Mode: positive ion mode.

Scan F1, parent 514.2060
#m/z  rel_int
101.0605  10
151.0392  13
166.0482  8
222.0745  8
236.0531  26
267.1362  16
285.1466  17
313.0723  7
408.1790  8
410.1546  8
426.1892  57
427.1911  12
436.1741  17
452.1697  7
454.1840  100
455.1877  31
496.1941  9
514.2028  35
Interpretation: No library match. No confident formula. Low-mass fragments fit 101.0605 C5H9O2+. Observed at 7.0 min.

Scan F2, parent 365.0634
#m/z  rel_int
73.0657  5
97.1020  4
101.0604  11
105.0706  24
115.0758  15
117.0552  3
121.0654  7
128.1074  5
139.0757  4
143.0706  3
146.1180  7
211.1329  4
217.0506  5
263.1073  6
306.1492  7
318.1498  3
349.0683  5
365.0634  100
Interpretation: Best ion formula, uncertain: C18H14NaO7+. This ion alone may not settle the call. Observed at 7.0 min.

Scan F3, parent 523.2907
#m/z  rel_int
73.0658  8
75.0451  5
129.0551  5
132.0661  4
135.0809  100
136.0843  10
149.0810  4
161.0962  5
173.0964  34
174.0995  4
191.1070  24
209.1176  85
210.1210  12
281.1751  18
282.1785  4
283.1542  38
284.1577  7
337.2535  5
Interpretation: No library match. No confident formula. Low-mass fragments fit 75.0451 C3H7O2+, 73.0658 C4H9O+. Observed at 7.0 min.

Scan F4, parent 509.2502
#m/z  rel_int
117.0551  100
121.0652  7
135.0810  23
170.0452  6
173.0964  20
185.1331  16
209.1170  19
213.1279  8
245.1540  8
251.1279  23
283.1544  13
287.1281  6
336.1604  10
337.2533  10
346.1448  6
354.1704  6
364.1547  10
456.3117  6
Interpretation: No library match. Candidate ion formulas, none certain: C25H37N2O9+ (score 0.10, explains 92%). Low-mass fragments fit 117.0551 C5H9O3+. Observed at 7.0 min.

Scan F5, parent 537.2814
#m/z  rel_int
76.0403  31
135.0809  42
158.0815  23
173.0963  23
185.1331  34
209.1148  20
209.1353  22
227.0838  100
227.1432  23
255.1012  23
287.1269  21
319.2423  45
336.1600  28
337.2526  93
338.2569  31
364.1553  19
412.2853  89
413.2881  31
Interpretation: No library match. No confident formula. Low-mass fragments fit 76.0403 C2H6NO2+. Observed at 7.0 min.

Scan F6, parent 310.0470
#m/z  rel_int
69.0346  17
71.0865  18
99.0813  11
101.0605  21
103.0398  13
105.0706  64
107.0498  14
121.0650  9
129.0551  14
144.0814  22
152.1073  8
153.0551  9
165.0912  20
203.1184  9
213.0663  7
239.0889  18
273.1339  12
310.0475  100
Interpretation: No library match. Candidate ion formulas, none certain: C14H13ClNO5+ (score 0.17, explains 75%). Low-mass fragments fit 144.0814 C10H10N+, 107.0498 C7H7O+, 105.0706 C8H9+, 103.0398 C4H7O3+, 101.0605 C5H9O2+, 99.0813 C6H11O+, 71.0865 C5H11+, 69.0346 C4H5O+. Observed at 7.0 min.

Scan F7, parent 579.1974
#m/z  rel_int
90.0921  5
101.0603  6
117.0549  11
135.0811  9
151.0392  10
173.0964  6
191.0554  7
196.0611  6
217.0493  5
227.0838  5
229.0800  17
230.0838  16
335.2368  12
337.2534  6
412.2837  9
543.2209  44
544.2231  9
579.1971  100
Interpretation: C27H37ClNaO10+; most likely C27H37ClO10 as [M+Na]+. No structure assigned. Observed at 7.1 min.
Assigned peaks: 101.0603 C5H9O2+; 117.0549 C5H9O3+; 135.0811 C9H11O+; 151.0392 C8H7O3+; 173.0964 C12H13O+; 191.0554 C7H11O6+; 229.0800 C15H14Cl+; 543.2209 C27H36NaO10+ (loss of HCl); 579.1971 C27H37ClNaO10+ (precursor)

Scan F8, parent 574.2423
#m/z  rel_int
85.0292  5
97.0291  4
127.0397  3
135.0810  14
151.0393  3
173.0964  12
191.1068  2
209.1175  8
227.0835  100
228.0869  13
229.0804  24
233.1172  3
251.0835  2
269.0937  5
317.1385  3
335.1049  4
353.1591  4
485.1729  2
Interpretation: Best ion formula, uncertain: C27H41ClNO10+. This ion alone may not settle the call. Observed at 7.1 min.
Assigned peaks: 85.0292 C4H5O2+; 97.0291 C5H5O2+; 135.0810 C9H11O+; 173.0964 C12H13O+; 209.1175 C12H17O3+; 227.0835 C12H16ClO2+; 269.0937 C14H18ClO3+; 335.1049 C18H20ClO4+; 353.1591 C18H25O7+

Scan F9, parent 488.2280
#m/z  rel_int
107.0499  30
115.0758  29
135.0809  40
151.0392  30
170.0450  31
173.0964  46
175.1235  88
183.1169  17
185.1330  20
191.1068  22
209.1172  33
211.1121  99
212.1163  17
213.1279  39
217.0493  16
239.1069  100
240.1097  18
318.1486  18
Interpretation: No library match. No confident formula. Low-mass fragments fit 107.0499 C7H7O+. Observed at 7.1 min.

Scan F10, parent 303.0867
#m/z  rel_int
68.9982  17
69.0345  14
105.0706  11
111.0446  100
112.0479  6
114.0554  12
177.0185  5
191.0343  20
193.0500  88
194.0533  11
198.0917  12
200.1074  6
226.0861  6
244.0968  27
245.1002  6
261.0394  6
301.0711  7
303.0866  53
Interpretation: C16H15O6+; most likely C16H14O6 as [M+H]+. No structure assigned. Observed at 7.1 min.
Assigned peaks: 68.9982 C3HO2+; 69.0345 C4H5O+; 105.0706 C8H9+; 111.0446 C6H7O2+; 177.0185 C9H5O4+; 191.0343 C10H7O4+; 193.0500 C10H9O4+; 261.0394 C13H9O6+ (loss of C3H6); 303.0866 C16H15O6+ (precursor)

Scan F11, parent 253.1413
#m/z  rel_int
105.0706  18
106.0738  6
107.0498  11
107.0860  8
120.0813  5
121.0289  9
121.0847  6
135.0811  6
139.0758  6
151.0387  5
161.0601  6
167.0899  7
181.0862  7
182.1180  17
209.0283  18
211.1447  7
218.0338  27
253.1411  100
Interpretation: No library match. No confident formula. Low-mass fragments fit 120.0813 C8H10N+. Commonly read as 120.0813 (phenylalanine immonium), though other structures fit. Observed at 7.1 min.

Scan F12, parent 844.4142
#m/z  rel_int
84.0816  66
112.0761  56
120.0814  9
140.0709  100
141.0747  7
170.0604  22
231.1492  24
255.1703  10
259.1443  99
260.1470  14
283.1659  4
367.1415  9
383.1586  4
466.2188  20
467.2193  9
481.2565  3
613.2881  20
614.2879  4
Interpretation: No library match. No confident formula. Low-mass fragments fit 120.0814 C8H10N+, 84.0816 C5H10N+. Commonly read as 84.0816 (lysine or pipecolate immonium), though other structures fit. Observed at 7.1 min.

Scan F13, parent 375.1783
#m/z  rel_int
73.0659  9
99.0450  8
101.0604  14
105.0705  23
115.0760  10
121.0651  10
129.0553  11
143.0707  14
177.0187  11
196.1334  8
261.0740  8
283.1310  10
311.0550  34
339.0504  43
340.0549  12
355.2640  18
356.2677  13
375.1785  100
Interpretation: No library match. No confident formula. Low-mass fragments fit 129.0553 C6H9O3+, 115.0760 C6H11O2+, 105.0705 C8H9+, 101.0604 C5H9O2+, 99.0450 C5H7O2+, 73.0659 C4H9O+. Observed at 7.1 min.

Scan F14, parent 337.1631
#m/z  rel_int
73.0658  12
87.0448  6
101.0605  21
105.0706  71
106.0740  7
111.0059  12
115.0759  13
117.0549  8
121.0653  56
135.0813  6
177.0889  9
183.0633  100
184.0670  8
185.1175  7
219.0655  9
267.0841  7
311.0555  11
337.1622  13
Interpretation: Best ion formula, uncertain: C18H25O6+. The call may need more than this one scan. Observed at 7.1 min.
Assigned peaks: 73.0658 C4H9O+; 87.0448 C4H7O2+; 101.0605 C5H9O2+; 105.0706 C8H9+; 115.0759 C6H11O2+; 117.0549 C5H9O3+; 121.0653 C8H9O+; 135.0813 C9H11O+; 185.1175 C10H17O3+; 219.0655 C12H11O4+; 337.1622 C18H25O6+ (precursor)

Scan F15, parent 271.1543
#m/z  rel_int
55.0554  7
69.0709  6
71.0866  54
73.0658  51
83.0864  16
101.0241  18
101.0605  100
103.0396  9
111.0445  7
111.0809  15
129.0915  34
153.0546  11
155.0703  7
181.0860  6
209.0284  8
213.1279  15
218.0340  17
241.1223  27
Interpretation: Best ion formula, uncertain: C14H23O5+. Observed at 7.1 min.
Assigned peaks: 55.0554 C4H7+; 69.0709 C5H9+; 71.0866 C5H11+; 73.0658 C4H9O+; 83.0864 C6H11+; 101.0241 C4H5O3+; 101.0605 C5H9O2+; 103.0396 C4H7O3+; 111.0445 C6H7O2+; 111.0809 C7H11O+; 129.0915 C7H13O2+; 153.0546 C8H9O3+; 155.0703 C8H11O3+; 181.0860 C10H13O3+ (loss of C4H10O2)

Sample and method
Sample origin: Fusarium fujikuroi
Instrument: Q Exactive
Treatment: unconditioned medium control
Material: culture extract
Medium: low-nitrogen ICI medium (6 mM NH4NO3)
Data set: Fusarium
